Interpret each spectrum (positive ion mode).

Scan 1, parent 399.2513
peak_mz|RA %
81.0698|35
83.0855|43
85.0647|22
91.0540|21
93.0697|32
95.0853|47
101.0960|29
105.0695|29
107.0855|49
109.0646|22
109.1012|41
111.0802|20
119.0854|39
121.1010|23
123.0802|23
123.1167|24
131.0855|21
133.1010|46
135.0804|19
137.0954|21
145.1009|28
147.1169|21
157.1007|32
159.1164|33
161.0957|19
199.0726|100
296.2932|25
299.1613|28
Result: By mass alone: 159.1164 C12H15+, 157.1007 C12H13+, 147.1169 C11H15+, 135.0804 C9H11O+, 131.0855 C10H11+, 123.1167 C9H15+, 123.0802 C8H11O+, 121.1010 C9H13+, 119.0854 C9H11+, 111.0802 C7H11O+, 109.1012 C8H13+, 109.0646 C7H9O+, 107.0855 C8H11+, 105.0695 C8H9+, 101.0960 C6H13O+, 95.0853 C7H11+, 93.0697 C7H9+, 91.0540 C7H7+, 85.0647 C5H9O+, 83.0855 C6H11+, 81.0698 C6H9+. Possible markers: 91.0540 (benzyl or tropylium). No formula scored well. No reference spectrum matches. Eluted at 10.6 min.

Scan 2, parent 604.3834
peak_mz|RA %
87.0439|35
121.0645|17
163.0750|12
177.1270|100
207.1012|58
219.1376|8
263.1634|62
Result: By mass alone: 121.0645 C8H9O+, 87.0439 C4H7O2+. No formula scored well. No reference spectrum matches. Eluted at 10.6 min.

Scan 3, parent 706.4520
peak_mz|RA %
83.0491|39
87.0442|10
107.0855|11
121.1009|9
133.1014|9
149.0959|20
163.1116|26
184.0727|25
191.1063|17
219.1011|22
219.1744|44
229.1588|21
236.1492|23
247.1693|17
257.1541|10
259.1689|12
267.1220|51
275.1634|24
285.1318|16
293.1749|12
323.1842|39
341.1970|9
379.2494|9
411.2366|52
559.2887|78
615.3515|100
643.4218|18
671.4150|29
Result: By mass alone: 163.1116 C11H15O+, 149.0959 C10H13O+, 121.1009 C9H13+, 107.0855 C8H11+, 87.0442 C4H7O2+, 83.0491 C5H7O+. No formula scored well. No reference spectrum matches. Eluted at 10.8 min.

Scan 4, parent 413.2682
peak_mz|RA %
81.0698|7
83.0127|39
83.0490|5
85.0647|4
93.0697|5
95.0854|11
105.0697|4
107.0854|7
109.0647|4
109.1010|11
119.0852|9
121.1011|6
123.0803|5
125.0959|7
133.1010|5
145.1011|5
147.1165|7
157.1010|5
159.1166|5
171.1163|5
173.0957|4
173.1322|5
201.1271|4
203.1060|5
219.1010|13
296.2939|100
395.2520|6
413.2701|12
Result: By mass alone: 171.1163 C13H15+, 147.1165 C11H15+, 125.0959 C8H13O+, 121.1011 C9H13+, 119.0852 C9H11+, 109.1010 C8H13+, 107.0854 C8H11+, 95.0854 C7H11+, 83.0490 C5H7O+, 83.0127 C4H3O2+, 81.0698 C6H9+. No formula scored well. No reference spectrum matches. Eluted at 10.8 min.

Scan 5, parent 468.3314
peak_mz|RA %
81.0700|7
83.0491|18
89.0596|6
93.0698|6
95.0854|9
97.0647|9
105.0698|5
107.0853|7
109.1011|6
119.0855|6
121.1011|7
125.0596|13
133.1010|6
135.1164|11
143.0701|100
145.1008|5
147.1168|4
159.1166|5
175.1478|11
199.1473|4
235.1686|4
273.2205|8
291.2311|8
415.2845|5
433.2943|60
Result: By mass alone: 143.0701 C7H11O3+, 135.1164 C10H15+, 125.0596 C7H9O2+, 121.1011 C9H13+, 119.0855 C9H11+, 109.1011 C8H13+, 107.0853 C8H11+, 97.0647 C6H9O+, 95.0854 C7H11+, 93.0698 C7H9+, 89.0596 C4H9O2+, 83.0491 C5H7O+, 81.0700 C6H9+. No formula scored well. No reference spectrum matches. Eluted at 10.9 min.

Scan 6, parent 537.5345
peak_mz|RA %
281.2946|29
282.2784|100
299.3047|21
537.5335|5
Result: No formula scored well. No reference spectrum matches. Eluted at 10.9 min.

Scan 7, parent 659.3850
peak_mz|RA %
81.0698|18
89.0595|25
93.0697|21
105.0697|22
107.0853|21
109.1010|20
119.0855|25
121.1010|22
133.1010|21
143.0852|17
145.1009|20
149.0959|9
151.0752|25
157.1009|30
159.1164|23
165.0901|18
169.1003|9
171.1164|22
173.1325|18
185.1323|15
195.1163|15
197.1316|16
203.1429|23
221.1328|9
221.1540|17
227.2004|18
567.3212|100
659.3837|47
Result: By mass alone: 173.1325 C13H17+, 171.1164 C13H15+, 169.1003 C13H13+, 159.1164 C12H15+, 157.1009 C12H13+, 149.0959 C10H13O+, 143.0852 C11H11+, 121.1010 C9H13+, 119.0855 C9H11+, 109.1010 C8H13+, 107.0853 C8H11+, 105.0697 C8H9+, 93.0697 C7H9+, 89.0595 C4H9O2+, 81.0698 C6H9+. Possible markers: 89.0595 (polyethylene glycol unit). No formula scored well. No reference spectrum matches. Eluted at 11.0 min.

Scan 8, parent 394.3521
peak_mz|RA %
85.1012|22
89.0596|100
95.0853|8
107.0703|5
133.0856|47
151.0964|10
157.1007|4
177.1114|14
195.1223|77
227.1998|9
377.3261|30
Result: By mass alone: 151.0964 C6H15O4+, 95.0853 C7H11+, 89.0596 C4H9O2+, 85.1012 C6H13+. Possible markers: 89.0596 (polyethylene glycol unit). No formula scored well. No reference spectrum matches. Eluted at 11.0 min.

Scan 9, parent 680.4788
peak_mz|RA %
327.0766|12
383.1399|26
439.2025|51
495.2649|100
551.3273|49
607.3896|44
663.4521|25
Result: No formula scored well. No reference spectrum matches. Eluted at 11.1 min.

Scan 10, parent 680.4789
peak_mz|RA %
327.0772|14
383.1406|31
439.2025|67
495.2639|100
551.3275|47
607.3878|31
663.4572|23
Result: No formula scored well. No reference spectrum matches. Eluted at 11.2 min.

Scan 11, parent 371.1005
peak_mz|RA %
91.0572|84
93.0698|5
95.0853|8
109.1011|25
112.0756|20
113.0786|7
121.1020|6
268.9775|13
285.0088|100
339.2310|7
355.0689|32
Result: By mass alone: 112.0756 C6H10NO+, 109.1011 C8H13+, 95.0853 C7H11+. No formula scored well. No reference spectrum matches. Eluted at 11.2 min.

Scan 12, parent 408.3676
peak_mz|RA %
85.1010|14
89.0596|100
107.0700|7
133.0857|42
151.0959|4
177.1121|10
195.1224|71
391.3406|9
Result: By mass alone: 107.0700 C4H11O3+, 89.0596 C4H9O2+, 85.1010 C6H13+. Possible markers: 89.0596 (polyethylene glycol unit). No formula scored well. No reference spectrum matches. Eluted at 11.2 min.

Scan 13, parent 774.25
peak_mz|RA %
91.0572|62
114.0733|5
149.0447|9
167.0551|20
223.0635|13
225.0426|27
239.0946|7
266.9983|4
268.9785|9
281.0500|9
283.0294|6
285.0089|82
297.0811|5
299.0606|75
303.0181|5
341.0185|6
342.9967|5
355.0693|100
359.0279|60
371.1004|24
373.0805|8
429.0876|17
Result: Likely siloxane background ion. Estimated probability 0.95. Eluted at 11.3 min.

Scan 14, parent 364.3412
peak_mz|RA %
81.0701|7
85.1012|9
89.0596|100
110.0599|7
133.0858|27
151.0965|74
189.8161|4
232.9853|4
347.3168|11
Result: By mass alone: 110.0599 C6H8NO+, 89.0596 C4H9O2+, 85.1012 C6H13+, 81.0701 C6H9+. Possible markers: 89.0596 (polyethylene glycol unit). No formula scored well. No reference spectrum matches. Eluted at 11.4 min.

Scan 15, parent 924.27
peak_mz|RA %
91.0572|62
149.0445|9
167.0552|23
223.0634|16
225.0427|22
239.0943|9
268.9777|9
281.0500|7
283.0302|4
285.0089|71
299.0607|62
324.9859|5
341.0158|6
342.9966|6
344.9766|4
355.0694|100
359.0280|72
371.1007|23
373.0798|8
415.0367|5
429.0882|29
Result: Likely siloxane background ion. Estimated probability 0.95. Eluted at 11.4 min.

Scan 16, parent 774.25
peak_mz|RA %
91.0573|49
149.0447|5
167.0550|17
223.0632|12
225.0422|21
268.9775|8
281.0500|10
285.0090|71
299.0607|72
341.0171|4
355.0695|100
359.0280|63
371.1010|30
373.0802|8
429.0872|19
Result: Likely siloxane background ion. Estimated probability 0.95. Eluted at 11.5 min.

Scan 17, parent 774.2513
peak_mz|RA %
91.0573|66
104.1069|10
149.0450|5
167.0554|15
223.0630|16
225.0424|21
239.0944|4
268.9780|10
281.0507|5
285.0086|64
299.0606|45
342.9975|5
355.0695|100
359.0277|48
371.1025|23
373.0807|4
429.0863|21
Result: Likely siloxane background ion. Estimated probability 0.95. Eluted at 11.5 min.

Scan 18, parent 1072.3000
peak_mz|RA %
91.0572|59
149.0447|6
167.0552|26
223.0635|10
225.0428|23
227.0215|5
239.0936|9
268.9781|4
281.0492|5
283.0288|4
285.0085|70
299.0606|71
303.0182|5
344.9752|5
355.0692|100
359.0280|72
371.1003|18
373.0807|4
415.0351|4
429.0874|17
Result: Likely siloxane background ion. Estimated probability 0.95. Eluted at 11.6 min.

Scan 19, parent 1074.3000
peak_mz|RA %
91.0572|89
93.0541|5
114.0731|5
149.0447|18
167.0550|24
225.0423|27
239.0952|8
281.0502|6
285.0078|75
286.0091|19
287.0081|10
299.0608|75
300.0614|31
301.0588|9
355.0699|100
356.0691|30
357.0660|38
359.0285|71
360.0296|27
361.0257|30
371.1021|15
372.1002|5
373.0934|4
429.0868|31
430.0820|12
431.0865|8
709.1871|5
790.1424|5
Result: Likely siloxane background ion. Estimated probability 0.95. Eluted at 11.6 min.
